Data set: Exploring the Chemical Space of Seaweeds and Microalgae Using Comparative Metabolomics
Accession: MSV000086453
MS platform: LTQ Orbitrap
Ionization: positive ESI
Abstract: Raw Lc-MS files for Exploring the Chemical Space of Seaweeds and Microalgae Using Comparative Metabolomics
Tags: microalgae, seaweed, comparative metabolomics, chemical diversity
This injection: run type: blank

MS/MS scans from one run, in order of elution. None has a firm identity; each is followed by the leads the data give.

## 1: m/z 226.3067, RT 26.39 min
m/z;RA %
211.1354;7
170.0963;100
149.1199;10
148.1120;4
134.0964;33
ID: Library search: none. No formula scored well.

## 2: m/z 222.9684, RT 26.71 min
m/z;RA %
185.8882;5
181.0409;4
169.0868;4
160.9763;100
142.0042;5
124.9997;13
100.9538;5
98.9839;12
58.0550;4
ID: Ion formula probably C4H10Cl2O4P+. Likely class: Organic phosphoric acids and derivatives. Possibly formed in the source. Estimated probability 0.71.

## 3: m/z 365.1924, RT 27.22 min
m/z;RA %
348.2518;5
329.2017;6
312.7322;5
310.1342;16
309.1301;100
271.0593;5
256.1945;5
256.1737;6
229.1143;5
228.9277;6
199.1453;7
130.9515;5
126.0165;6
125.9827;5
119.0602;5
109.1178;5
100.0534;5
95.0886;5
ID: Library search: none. No formula scored well. Losses from the precursor: C4H8 to 309.1301.

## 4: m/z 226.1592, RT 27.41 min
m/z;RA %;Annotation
226.1586;46;C16H20N+ precursor
216.8793;5;
211.1353;7;
209.1644;25;
202.9935;9;
171.0995;9;
170.0963;100;C12H12N+ loss of C4H8
149.1199;13;C10H15N+•
134.0963;33;C9H12N+ loss of C7H8
112.0241;5;
90.1272;5;
86.9130;6;
53.0703;6;
ID: Ion formula probably C16H20N+. The call may need more than this one scan. Estimated probability 0.84.

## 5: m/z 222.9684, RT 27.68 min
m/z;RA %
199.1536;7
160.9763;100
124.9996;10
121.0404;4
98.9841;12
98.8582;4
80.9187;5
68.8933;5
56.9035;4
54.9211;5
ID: Ion formula probably C4H10Cl2O4P+. Likely class: Organic phosphoric acids and derivatives. Possibly formed in the source. Estimated probability 0.71.

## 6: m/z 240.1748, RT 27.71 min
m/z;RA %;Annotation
240.1743;100;C17H22N+ precursor
234.1136;6;
211.1353;26;C15H17N+•
210.1286;7;C15H16N+ loss of C2H6
204.0511;7;
199.1609;10;
193.7779;6;
184.1117;38;C13H14N+ loss of C4H8
174.1447;9;
170.0962;60;C12H12N+ loss of C5H10
169.9895;13;
168.9971;10;
154.8807;6;
142.0065;6;
134.0963;83;C9H12N+
110.9295;8;
60.0437;7;
58.9997;6;
ID: Ion C17H22N+, likely [M+H]+ of C17H21N; structure open. Estimated probability 0.70.

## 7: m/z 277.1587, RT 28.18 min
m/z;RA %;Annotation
256.2439;3;
252.0620;3;
235.1697;3;
199.1595;3;
179.1428;7;
173.0955;3;
133.0648;55;C9H9O+
132.0523;3;
131.0491;100;C9H7O+
ID: Ion formula probably C20H21O+. Estimated probability 0.72.

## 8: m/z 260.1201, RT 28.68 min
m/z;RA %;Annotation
241.1944;4;
205.0603;12;
204.0571;100;C12H11ClN+ loss of C4H8
199.1567;3;
175.1112;6;
169.0884;11;C12H11N+•
137.0956;3;
ID: Ion formula probably C16H19ClN+. Estimated probability 0.73.

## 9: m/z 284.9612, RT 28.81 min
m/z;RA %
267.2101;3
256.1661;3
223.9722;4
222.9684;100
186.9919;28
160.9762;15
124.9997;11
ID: Ion formula probably C6H13Cl3O4P+. The call may need more than this one scan. Estimated probability 0.83.
Ranked candidates for C6H12Cl3O4P [M+H]+: Tris(2-chloroethyl) phosphate, O=P(OCCCl)(OCCCl)OCCCl: 0.51 | other: 0.49

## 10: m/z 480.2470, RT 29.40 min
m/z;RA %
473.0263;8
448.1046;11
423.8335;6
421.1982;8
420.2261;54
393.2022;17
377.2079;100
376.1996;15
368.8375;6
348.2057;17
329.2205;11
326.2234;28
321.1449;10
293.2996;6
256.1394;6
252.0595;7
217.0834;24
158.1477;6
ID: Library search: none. Tentative formulas, best first: C25H35N3NaO5+ (score 0.09, explains 72%). Losses from the precursor: C2H4O2 to 420.2261.

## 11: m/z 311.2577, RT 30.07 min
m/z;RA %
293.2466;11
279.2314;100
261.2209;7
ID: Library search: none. Tentative formulas, best first: C19H35O3+ (score 0.89, explains 37%). If C19H35O3+: main product ions: 293.2466 C19H33O2+, 279.2314 C18H31O2+, 261.2209 C18H29O+. Losses from the precursor: H2O to 293.2466, CH4O to 279.2314.

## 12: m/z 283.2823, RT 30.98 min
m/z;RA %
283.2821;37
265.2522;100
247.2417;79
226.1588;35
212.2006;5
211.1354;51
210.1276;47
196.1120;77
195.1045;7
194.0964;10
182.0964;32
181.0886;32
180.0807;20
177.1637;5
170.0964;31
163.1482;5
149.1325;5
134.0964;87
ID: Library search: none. No formula scored well.

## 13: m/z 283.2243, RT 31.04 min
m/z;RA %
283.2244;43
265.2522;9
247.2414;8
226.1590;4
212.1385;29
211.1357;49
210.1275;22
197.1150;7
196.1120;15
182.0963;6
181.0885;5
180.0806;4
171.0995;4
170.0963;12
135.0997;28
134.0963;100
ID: Ion C20H28N+, likely [M+H]+ of C20H27N; structure open. Likely class: Benzene and substituted derivatives. The selected precursor is its M+1 isotope peak. Estimated probability 0.88.

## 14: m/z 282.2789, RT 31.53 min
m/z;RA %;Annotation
265.2520;100;C18H33O+ loss of NH3
247.2415;81;C18H31+ loss of H2O + NH3
239.1665;22;
226.2163;4;
224.1430;19;
212.1383;4;
211.1353;32;
210.1274;13;
197.1199;12;
191.1790;4;
177.1635;5;
170.0962;6;
163.1480;5;
162.1275;17;
149.1325;4;C11H17+
135.1168;4;C10H15+
134.0963;44;
120.0806;6;
ID: Ion formula C18H36NO+; adduct and structure open. This scan alone may not settle the call. Estimated probability 0.93.

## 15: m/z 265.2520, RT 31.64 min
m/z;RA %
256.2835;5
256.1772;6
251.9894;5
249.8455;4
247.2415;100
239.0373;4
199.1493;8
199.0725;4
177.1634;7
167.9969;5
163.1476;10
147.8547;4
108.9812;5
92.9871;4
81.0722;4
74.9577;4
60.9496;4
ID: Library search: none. Tentative formulas, best first: C18H33O+ (score 0.87, explains 34%). If C18H33O+: main product ions: 247.2415 C18H31+, 177.1634 C13H21+, 163.1476 C12H19+. Losses from the precursor: H2O to 247.2415.

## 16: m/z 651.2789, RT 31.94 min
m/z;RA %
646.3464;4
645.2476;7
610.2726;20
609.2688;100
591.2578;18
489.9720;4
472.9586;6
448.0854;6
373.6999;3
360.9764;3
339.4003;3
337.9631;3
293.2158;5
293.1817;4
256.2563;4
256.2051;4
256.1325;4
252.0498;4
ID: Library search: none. No formula scored well. Losses from the precursor: C2H2O to 609.2688, C2H4O2 to 591.2578.

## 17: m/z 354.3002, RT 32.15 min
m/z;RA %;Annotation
329.2207;7;
323.2774;8;
322.2733;31;C20H36NO2+ loss of CH4O
313.2928;16;
312.2891;100;C19H38NO2+ loss of C2H2O
298.2146;6;
293.3169;5;
293.2787;5;
293.2097;5;
280.2626;21;C18H34NO+ loss of C3H6O2
264.2405;10;
263.2366;48;C18H31O+ loss of C3H9NO2
258.0215;5;
256.3068;7;
256.2505;6;
246.2282;5;
245.2262;28;C18H29+
175.1478;6;C13H19+
ID: Ion formula probably C21H40NO3+. The call may need more than this one scan. Estimated probability 0.68.

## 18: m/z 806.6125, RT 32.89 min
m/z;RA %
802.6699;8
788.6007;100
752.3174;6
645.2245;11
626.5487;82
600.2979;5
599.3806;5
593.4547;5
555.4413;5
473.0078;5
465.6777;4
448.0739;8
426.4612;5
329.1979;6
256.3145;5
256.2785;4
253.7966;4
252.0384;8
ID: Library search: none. No formula scored well. Losses from the precursor: H2O to 788.6007, C6H12O6 to 626.5487.

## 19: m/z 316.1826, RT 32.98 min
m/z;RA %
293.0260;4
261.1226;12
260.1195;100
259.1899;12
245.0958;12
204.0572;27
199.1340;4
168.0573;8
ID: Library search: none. Tentative formulas, best first: C20H27ClN+ (score 0.29, explains 39%). Losses from the precursor: C4H8 to 260.1195.

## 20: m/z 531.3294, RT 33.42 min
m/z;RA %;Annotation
488.3065;25;
487.3028;100;C27H44NaO6+ loss of C2H4O
472.9772;5;
471.3079;53;C27H44NaO5+ loss of C2H4O2
448.0778;8;
446.2957;18;
445.2926;62;C25H42NaO5+ loss of C4H6O2
428.2868;22;
427.2811;53;C25H40NaO4+
415.2456;9;C23H36NaO5+
371.2188;33;C21H32NaO4+
355.8792;6;
335.4099;7;
329.2008;9;
293.2375;6;
252.0449;7;
199.1458;6;
145.8255;6;
ID: Ion formula probably C29H48NaO7+. Estimated probability 0.60.

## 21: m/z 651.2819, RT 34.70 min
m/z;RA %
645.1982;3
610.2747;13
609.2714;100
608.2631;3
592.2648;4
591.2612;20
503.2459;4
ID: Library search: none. No formula scored well. Losses from the precursor: C2H2O to 609.2714, C2H4O2 to 591.2612.

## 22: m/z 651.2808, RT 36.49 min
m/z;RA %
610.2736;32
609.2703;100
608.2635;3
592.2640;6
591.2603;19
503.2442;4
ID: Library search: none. No formula scored well. Losses from the precursor: C2H2O to 609.2703, C2H4O2 to 591.2603.

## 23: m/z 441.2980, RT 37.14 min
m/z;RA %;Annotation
316.1609;14;
315.1571;100;C17H24NaO4+
256.1667;3;
189.0171;4;
ID: Likely Diisononyl phthalate, CC(C)CCCCCCOC(=O)c1ccccc1C(=O)OCCCCCCC(C)C or a close isomer (C26H42O4, [M+Na]+). Likely class: Benzene and substituted derivatives. Estimated probability 0.79.
Ranked candidates for C26H42O4 [M+Na]+: Diisononyl phthalate, CC(C)CCCCCCOC(=O)c1ccccc1C(=O)OCCCCCCC(C)C: 0.38 | Bis(3,5,5-trimethylhexyl) phthalate, CC(CCOC(=O)c1ccccc1C(=O)OCCC(C)CC(C)(C)C)CC(C)(C)C: 0.10 | Di(2,6-dimethyl-4-heptyl) phthalate, CC(C)CC(CC(C)C)OC(=O)c1ccccc1C(=O)OC(CC(C)C)CC(C)C: 0.06 | bis(2,4-dimethylheptyl) benzene-1,2-dicarboxylate, CCCC(C)CC(C)COC(=O)c1ccccc1C(=O)OCC(C)CC(C)CCC: 0.06 | Dinonyl phthalate, CCCCCCCCCOC(=O)c1ccccc1C(=O)OCCCCCCCCC: 0.05 | other: 0.35

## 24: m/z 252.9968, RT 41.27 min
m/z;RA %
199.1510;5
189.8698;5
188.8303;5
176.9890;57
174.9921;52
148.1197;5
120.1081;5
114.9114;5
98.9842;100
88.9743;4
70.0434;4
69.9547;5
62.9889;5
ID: Ion formula probably C6H14Cl2O4P+. The selected precursor is its M+2 isotope peak. Estimated probability 0.59.

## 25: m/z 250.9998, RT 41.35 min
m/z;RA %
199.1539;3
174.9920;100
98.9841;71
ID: Ion formula probably C6H14Cl2O4P+. Estimated probability 0.52.
Ranked candidates for C6H13Cl2O4P [M+H]+: Bis-(1-chloro-2-propyl) phosphate, CC(CCl)OP(=O)(O)OC(C)CCl: 0.43 | other: 0.57

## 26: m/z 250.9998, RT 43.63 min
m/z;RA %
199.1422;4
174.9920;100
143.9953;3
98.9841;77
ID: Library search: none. Tentative formulas, best first: C5H8N4O4PS+ (score 0.14, explains 57%).

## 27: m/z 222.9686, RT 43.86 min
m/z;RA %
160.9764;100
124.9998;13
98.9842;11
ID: Ion formula probably C4H10Cl2O4P+. Likely class: Organic phosphoric acids and derivatives. Possibly formed in the source. Estimated probability 0.71.
